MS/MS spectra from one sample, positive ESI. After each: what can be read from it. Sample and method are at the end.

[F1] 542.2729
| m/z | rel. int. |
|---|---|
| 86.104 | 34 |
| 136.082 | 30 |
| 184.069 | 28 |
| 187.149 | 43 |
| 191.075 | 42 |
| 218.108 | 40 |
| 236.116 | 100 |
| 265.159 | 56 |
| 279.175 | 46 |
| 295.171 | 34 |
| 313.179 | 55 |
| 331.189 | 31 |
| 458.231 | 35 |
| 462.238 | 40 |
C25H40N3O10+; most likely C25H39N3O10 as [M+H]+. No structure assigned. RT = 205 s.
Assigned peaks: 187.149 C14H19+; 279.175 C20H23O+; 295.171 C20H23O2+; 313.179 C15H25N2O5+; 331.189 C15H27N2O6+; 458.231 C24H32N3O6+ (loss of CH8O4); 462.238 C21H36NO10+ (loss of C4H4N2)
Chance of each structure for C25H39N3O10 [M+H]+: CC(C)CC(NC(=O)C(NCC(=O)C(O)C(O)C(O)CO)C(C)O)C(=O)NC(Cc1ccccc1)C(=O)O (in silico): 0.11; CCC(C)C(NC(=O)C(NCC(=O)C(O)C(O)C(O)CO)C(C)O)C(=O)NC(Cc1ccccc1)C(=O)O (in silico): 0.07; none of these: 0.82

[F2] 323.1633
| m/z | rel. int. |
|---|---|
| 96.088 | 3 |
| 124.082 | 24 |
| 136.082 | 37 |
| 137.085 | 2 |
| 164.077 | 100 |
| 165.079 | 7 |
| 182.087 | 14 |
Tentative composition C16H23N2O5+. Much of the strong signal is not assigned to this ion. RT = 207 s

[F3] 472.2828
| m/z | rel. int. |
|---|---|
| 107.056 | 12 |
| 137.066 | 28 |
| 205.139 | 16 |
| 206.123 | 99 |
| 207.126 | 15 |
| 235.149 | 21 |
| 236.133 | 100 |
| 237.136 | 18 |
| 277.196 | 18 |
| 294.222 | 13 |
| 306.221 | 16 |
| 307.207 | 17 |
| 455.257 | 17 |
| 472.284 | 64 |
Tentative composition C26H38N3O5+. RT = 208 s.
Assigned peaks: 235.149 C18H19+; 277.196 C21H25+; 307.207 C22H27O+; 455.257 C26H35N2O5+ (loss of NH3); 472.284 precursor
Chance of each structure for C26H37N3O5 [M+H]+: COc1cc(CCC(=O)NCCCN(CCCCN)C(=O)CCc2ccc(O)cc2)ccc1O (in silico): 0.07; COc1cc(CCC(=O)NCCCCNCCCNC(=O)CCc2ccc(O)cc2)ccc1O (in silico): 0.03; none of these: 0.90

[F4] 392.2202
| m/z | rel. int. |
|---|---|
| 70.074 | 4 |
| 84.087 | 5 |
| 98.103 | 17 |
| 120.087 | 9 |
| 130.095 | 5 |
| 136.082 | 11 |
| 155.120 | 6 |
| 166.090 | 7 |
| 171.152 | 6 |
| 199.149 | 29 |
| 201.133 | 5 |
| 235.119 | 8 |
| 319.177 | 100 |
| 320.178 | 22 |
Low-mass fragments fit 171.152 C9H19N2O+, 155.120 C8H15N2O+. RT = 209 s

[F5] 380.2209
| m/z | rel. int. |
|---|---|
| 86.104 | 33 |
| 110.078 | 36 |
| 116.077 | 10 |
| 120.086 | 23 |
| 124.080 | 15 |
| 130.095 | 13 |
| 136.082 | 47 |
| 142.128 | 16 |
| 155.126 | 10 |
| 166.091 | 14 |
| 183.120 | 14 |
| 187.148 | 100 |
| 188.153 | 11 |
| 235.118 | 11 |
Composition C19H30N3O5+; not identified further. A better scan would help confirm this. Much of the strong signal is not assigned to this ion. RT = 210 s

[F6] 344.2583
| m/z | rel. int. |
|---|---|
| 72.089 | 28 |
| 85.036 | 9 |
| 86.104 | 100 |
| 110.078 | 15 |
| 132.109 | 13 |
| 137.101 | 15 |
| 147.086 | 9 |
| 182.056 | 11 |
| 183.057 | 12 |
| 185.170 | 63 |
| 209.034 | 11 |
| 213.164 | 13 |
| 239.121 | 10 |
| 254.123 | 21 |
Tentative composition C17H34N3O4+. A better scan would help confirm this. Much of the strong signal is not assigned to this ion. RT = 210 s

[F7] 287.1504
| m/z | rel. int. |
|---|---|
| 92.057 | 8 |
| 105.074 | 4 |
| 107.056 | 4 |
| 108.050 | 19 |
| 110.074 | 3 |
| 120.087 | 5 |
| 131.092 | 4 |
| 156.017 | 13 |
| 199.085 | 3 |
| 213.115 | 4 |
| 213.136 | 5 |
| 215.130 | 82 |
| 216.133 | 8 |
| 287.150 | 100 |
C12H24NaO6+; most likely C12H24O6 as [M+Na]+. No structure assigned. A better scan would help confirm this. RT = 213 s.
Assigned peaks: 213.115 C11H17O4+ (loss of CH7NaO2); 215.130 C11H19O4+ (loss of CH5NaO2); 287.150 precursor
Chance of each structure for C12H24O6 [M+Na]+: 3-[2-[2-(2-propoxyethoxy)ethoxy]ethoxy]propanoic acid, CCCOCCOCCOCCOCCC(=O)O: 0.39; none of these: 0.61

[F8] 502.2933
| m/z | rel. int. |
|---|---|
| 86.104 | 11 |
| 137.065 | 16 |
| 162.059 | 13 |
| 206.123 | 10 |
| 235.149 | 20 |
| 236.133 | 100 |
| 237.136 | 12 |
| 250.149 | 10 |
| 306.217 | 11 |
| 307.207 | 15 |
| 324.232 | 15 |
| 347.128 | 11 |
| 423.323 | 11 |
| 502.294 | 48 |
Tentative composition C27H40N3O6+. RT = 213 s.
Assigned peaks: 235.149 C18H19+; 307.207 C22H27O+; 347.128 C17H19N2O6+
Chance of each structure for C27H39N3O6 [M+H]+: COc1cc(CCC(=O)NCCCN(CCCCN)C(=O)CCc2ccc(O)c(OC)c2)ccc1O (in silico): 0.09; COc1cc(CCC(=O)NCCCCNCCCNC(=O)CCc2ccc(O)c(OC)c2)ccc1O (in silico): 0.04; none of these: 0.87

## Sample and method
Organism: Mus musculus
MS platform: impact
Extract: 50% methanol
Infection phase: post
Treatment: Trypanosoma cruzi infection (CL+Luc)
Method: LC-MS C18 positive ESI, maXis Impact
Latitude and longitude as deposited: 32.84 N, 117.26 W
Time: day 35 post-infection
Material: feces
Health: Chagas disease (infected)
